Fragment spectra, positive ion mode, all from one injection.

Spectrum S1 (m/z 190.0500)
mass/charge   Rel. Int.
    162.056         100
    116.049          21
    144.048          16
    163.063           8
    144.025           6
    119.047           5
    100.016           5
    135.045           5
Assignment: Likely Kynurenic acid, O=C(O)c1cc(=O)c2ccccc2[nH]1 (C10H7NO3, [M+H]+). Likely class: Quinolines and derivatives. Estimated probability 0.79. Elutes at 124 s.
Possible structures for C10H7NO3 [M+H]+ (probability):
Kynurenic acid, O=C(O)c1cc(=O)c2ccccc2[nH]1: 0.79
8-hydroxy-2-quinolinecarboxylic acid, O=C(O)c1ccc2cccc(O)c2n1: 0.05
other: 0.16
Peak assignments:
162.056 C9H8NO2+ (CO lost)
135.045 C8H7O2+ (C2HNO lost)
116.049 C8H6N+ (C2H2O3 lost)

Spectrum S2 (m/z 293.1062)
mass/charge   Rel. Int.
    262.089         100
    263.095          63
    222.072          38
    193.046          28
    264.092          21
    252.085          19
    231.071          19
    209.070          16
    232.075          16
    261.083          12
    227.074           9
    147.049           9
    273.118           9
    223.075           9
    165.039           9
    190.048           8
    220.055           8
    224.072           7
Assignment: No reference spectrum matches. Tentative formulas, best first: C13H17N4O2S+, score 0.25. Precursor loses CH2O to 263.095, CH4O to 261.083. Elutes at 79 s.

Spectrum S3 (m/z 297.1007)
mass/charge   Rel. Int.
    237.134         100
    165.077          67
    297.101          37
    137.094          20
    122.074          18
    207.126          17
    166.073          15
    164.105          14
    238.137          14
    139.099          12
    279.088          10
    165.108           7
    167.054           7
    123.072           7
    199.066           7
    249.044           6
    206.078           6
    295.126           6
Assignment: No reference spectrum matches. Tentative formulas, best first: C12H17N4O3S+, score 0.21. Elutes at 49 s.

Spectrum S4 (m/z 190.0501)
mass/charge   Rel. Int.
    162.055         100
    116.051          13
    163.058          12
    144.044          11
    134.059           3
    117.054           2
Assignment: Likely Kynurenic acid, O=C(O)c1cc(=O)c2ccccc2[nH]1 (C10H7NO3, [M+H]+). Estimated probability 0.80. Elutes at 66 s.
Possible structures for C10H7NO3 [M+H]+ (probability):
Kynurenic acid, O=C(O)c1cc(=O)c2ccccc2[nH]1: 0.80
8-hydroxy-2-quinolinecarboxylic acid, O=C(O)c1ccc2cccc(O)c2n1: 0.05
other: 0.15
Peak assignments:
162.055 C9H8NO2+ (CO lost)
144.044 C9H6NO+ (CH2O2 lost)
116.051 C8H6N+ (C2H2O3 lost)

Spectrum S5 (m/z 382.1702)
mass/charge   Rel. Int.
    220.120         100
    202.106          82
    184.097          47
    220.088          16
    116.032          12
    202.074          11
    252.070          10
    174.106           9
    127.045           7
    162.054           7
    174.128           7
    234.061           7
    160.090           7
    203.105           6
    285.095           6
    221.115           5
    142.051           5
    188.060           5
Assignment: Tentatively CC(C)(COC1OC(CO)C(O)C(O)C1O)C(O)C(=O)NCCC(=O)O or a related isomer (C15H27NO10, [M+H]+). This scan alone may not settle the call. Estimated probability 0.53. Elutes at 39 s.
Possible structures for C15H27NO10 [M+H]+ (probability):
CC(C)(COC1OC(CO)C(O)C(O)C1O)C(O)C(=O)NCCC(=O)O: 0.22
other: 0.78
Peak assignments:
285.095 C13H17O7+ (C2H11NO3 lost)
252.070 C8H14NO8+ (C7H14O2 lost)
234.061 C8H12NO7+ (C7H16O3 lost)
221.115 C13H17O3+ (C2H11NO7 lost)
220.120 C9H18NO5+ (C6H10O5 lost)
203.105 C13H15O2+ (C2H13NO8 lost)
202.106 C9H16NO4+ (C6H12O6 lost)
184.097 C9H14NO3+ (C6H14O7 lost)
174.128 C12H16N+
162.054 C9H8NO2+
142.051 C6H8NO3+

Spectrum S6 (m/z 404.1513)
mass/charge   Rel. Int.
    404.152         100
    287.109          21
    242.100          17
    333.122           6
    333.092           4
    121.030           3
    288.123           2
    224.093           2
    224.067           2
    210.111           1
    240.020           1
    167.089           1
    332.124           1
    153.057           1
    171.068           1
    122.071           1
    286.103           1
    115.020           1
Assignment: Likely formula C15H27NO10 ([M+Na]+, ion C15H27NNaO10+). Estimated probability 0.88. Elutes at 47 s.
Possible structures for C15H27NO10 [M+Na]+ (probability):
CC(C)(COC1OC(CO)C(O)C(O)C1O)C(O)C(=O)NCCC(=O)O: 0.18
other: 0.82
Peak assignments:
404.152 C15H27NNaO10+ precursor
287.109 C11H20NaO7+ (C4H7NO3 lost)
242.100 C9H17NNaO5+ (C6H10O5 lost)
121.030 C7H5O2+

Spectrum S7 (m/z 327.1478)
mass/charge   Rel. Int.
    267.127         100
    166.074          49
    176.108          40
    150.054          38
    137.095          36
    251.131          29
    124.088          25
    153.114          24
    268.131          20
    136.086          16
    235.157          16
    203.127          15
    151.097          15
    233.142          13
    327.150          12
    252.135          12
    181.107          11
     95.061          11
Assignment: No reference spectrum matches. Tentative formulas, best first: C14H23N4O3S+, score 0.10. Precursor loses C2H4O2 to 267.127. Small ions: 95.061 C5H7N2+. Elutes at 21 s.

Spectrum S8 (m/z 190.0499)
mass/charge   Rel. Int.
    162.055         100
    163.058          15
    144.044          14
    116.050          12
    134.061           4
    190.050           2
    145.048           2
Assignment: Likely Kynurenic acid, O=C(O)c1cc(=O)c2ccccc2[nH]1 (C10H7NO3, [M+H]+). Estimated probability 0.80. Elutes at 65 s.
Possible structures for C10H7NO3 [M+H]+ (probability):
Kynurenic acid, O=C(O)c1cc(=O)c2ccccc2[nH]1: 0.80
8-hydroxy-2-quinolinecarboxylic acid, O=C(O)c1ccc2cccc(O)c2n1: 0.05
other: 0.15
Peak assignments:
190.050 C10H8NO3+ precursor
162.055 C9H8NO2+ (CO lost)
144.044 C9H6NO+ (CH2O2 lost)
134.061 C8H8NO+ (C2O2 lost)
116.050 C8H6N+ (C2H2O3 lost)

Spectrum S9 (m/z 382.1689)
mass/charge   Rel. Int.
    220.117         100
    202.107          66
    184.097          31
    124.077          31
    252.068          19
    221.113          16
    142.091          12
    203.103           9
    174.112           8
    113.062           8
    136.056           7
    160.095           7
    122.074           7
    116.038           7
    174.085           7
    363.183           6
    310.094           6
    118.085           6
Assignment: Tentatively CC(C)(COC1OC(CO)C(O)C(O)C1O)C(O)C(=O)NCCC(=O)O or a related isomer (C15H27NO10, [M+H]+). Likely class: Fatty Acyls. This scan alone may not settle the call. Estimated probability 0.53. Elutes at 38 s.
Possible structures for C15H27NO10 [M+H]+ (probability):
CC(C)(COC1OC(CO)C(O)C(O)C1O)C(O)C(=O)NCCC(=O)O: 0.22
other: 0.78
Peak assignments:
220.117 C9H18NO5+ (C6H10O5 lost)
202.107 C9H16NO4+ (C6H12O6 lost)
184.097 C9H14NO3+ (C6H14O7 lost)
174.112 C8H16NO3+
124.077 C7H10NO+
118.085 C5H12NO2+

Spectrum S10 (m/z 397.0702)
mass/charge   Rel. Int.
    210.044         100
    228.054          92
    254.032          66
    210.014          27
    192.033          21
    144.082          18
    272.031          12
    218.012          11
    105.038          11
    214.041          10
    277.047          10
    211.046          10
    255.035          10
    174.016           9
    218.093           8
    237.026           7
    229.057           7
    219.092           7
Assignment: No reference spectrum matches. Tentative formulas, best first: C16H17N2O8S+, score 0.16. Elutes at 89 s.

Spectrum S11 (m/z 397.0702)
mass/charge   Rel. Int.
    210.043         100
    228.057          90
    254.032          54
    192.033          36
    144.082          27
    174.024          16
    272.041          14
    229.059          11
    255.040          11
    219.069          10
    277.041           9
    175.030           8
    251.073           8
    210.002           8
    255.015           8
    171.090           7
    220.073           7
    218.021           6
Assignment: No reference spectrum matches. Tentative formulas, best first: C16H17N2O8S+, score 0.18. Elutes at 96 s.

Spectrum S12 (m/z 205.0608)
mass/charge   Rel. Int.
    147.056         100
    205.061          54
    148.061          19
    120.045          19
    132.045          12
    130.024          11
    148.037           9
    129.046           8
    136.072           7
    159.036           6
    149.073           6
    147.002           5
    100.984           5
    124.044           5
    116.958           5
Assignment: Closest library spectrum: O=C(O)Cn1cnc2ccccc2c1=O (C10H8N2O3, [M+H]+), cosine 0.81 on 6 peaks; too weak to name it. Tentative formulas, best first: C10H9N2O3+, score 0.68. The first would be C10H8N2O3 as [M+H]+. Assuming C10H9N2O3+: assigned ions: 149.073 C8H9N2O+, 147.056 C8H7N2O+, 132.045 C8H6NO+, 129.046 C8H5N2+, 120.045 C7H6NO+. Elutes at 117 s.

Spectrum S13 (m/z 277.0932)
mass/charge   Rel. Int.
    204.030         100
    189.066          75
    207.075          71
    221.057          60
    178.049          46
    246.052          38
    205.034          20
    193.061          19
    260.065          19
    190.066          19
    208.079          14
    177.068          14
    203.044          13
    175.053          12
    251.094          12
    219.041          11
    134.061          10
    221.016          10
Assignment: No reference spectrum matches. Tentative formulas, best first: C12H13N4O4+, score 0.58; C10H18N2O5P+, score 0.31. The first would be C12H12N4O4 as [M+H]+. Assuming C12H13N4O4+: fragments: 260.065 C12H10N3O4+, 246.052 C11H8N3O4+, 221.057 C10H9N2O4+, 219.041 C10H7N2O4+, 207.075 C10H11N2O3+, 204.030 C10H6NO4+, 203.044 C10H7N2O3+, 193.061 C9H9N2O3+, 189.066 C10H9N2O2+, 177.068 C9H9N2O2+, 134.061 C8H8NO+. Precursor loses CH5N to 246.052. Elutes at 26 s.

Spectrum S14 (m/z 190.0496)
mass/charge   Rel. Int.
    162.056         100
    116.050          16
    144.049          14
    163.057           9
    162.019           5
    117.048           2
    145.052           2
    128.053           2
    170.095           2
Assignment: Likely Kynurenic acid, O=C(O)c1cc(=O)c2ccccc2[nH]1 (C10H7NO3, [M+H]+). Estimated probability 0.79. Elutes at 63 s.
Possible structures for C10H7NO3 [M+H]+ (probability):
Kynurenic acid, O=C(O)c1cc(=O)c2ccccc2[nH]1: 0.79
8-hydroxy-2-quinolinecarboxylic acid, O=C(O)c1ccc2cccc(O)c2n1: 0.05
other: 0.16
Peak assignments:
162.056 C9H8NO2+ (CO lost)
116.050 C8H6N+ (C2H2O3 lost)

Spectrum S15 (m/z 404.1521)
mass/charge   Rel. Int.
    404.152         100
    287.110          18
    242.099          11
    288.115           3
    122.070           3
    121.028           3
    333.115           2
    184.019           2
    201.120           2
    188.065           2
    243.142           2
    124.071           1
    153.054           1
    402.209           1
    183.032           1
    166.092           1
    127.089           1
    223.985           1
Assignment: Likely formula C15H27NO10 ([M+Na]+, ion C15H27NNaO10+). This scan alone may not settle the call. Estimated probability 0.87. Elutes at 45 s.
Possible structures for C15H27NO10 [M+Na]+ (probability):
CC(C)(COC1OC(CO)C(O)C(O)C1O)C(O)C(=O)NCCC(=O)O: 0.15
other: 0.85
Peak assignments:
404.152 C15H27NNaO10+ precursor
242.099 C9H17NNaO5+ (C6H10O5 lost)
153.054 C8H9O3+
121.028 C7H5O2+

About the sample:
Source given for the study: animalia
Instrument: maXis
Preparation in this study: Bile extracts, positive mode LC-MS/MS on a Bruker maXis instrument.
Method: positive mode LC-MS/MS, maXis
Material: bile
Data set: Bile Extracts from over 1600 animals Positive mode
